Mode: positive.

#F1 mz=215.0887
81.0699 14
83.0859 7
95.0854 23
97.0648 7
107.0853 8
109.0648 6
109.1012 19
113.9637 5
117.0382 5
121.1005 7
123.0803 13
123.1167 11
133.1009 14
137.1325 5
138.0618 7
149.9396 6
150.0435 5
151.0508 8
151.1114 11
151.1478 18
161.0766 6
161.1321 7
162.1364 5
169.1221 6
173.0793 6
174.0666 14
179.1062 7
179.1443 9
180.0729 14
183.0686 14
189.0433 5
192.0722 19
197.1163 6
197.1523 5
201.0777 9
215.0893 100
Small ions: 83.0859 C6H11+. Eluted at 7.0 min.

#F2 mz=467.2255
109.0260 8 C4H6NaO2+
127.0364 10 C4H8NaO3+
169.0470 21 C6H10NaO4+
199.0574 5 C7H12NaO5+
200.0653 10
337.1254 15 C15H22NaO7+
352.1491 49 C16H25NaO7+•
467.2247 100 C22H36NaO9+ precursor
Ion formula probably C22H36NaO9+. Another ion of the same compound would help confirm this. Eluted at 7.0 min.

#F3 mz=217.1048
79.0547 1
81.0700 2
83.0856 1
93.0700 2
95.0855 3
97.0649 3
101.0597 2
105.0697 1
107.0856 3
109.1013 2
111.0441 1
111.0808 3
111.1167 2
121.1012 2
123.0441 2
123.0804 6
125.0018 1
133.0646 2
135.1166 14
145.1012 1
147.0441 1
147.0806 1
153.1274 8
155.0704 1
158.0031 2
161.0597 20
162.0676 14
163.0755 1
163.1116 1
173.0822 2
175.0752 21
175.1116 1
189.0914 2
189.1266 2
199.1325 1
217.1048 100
Small ions: 145.1012 C11H13+, 107.0856 C8H11+, 105.0697 C8H9+, 93.0700 C7H9+, 81.0700 C6H9+. Eluted at 7.0 min.

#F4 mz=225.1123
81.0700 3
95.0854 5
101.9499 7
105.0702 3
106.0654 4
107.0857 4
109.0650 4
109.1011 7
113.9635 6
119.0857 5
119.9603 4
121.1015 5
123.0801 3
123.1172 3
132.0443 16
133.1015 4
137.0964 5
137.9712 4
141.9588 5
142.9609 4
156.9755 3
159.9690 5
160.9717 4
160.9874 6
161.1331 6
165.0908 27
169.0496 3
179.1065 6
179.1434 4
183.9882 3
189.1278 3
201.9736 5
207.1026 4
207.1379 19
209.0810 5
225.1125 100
Ion formula probably C12H17O4+. Eluted at 7.1 min.

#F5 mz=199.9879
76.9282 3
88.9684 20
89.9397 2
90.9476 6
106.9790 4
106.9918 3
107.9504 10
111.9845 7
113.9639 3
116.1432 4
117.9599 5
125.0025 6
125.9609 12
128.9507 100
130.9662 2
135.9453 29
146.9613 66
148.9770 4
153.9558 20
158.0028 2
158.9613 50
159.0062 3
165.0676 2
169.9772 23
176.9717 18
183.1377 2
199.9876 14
Likely inorganic or metal-containing ion. Eluted at 7.1 min.

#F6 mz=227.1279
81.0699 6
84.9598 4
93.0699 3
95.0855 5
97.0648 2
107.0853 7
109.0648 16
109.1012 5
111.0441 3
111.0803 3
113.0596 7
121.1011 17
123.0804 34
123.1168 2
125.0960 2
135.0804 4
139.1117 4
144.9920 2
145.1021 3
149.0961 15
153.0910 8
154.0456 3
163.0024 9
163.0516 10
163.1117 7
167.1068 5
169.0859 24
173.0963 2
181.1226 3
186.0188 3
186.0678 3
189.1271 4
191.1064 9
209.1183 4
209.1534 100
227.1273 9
C12H19O4+; most likely C12H18O4 as [M+H]+. No structure assigned. Some main peaks are unassigned, so the spectrum may be mixed. Eluted at 7.2 min.

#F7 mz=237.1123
149.0961 3
172.9777 5
173.0119 2
173.0646 4
177.0909 100 C11H13O2+ (C2H4O2 lost)
179.1067 4
182.0695 5
191.1066 9 C12H15O2+ (CH2O2 lost)
191.1424 2
196.0804 10
205.0860 12 C12H13O3+ (CH4O lost)
219.1015 31 C13H15O3+ (H2O lost)
237.1108 2 C13H17O4+ precursor
C13H17O4+; most likely C13H16O4 as [M+H]+. No structure assigned. Eluted at 7.2 min.

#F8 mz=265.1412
109.1011 2 C8H13+
111.0435 1 C6H7O2+
133.1012 2 C10H13+
135.0795 1 C9H11O+
137.0597 2 C8H9O2+
159.1170 2 C12H15+
163.0750 3 C10H11O2+
170.0776 1
172.9534 1
189.0902 2
191.0698 3
192.0726 2
201.0438 2
205.1220 7 C13H17O2+ (H5NaO2 lost)
205.1582 1
207.1005 2
207.1354 10 C11H20NaO2+ (C2H2O2 lost)
209.0732 1
219.1368 2
221.1508 12 C12H22NaO2+ (CO2 lost)
223.1326 4 C13H19O3+ (H3NaO lost)
229.1222 1
229.1595 1
247.1316 6
247.1700 2
265.1411 100 C13H22NaO4+ precursor
C13H22NaO4+; most likely C13H22O4 as [M+Na]+. No structure assigned. Eluted at 7.2 min.

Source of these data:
Mass spectrometer: Q Exactive
Study design: Ocean dissolved organic matter (DOM) from a coastal pier was extracted on PPL sorbent at different sample pH values to optimize extraction. Duplicate extractions at pH 3 to 6 are compared, with blanks included.
This injection: run type: blank
Dataset: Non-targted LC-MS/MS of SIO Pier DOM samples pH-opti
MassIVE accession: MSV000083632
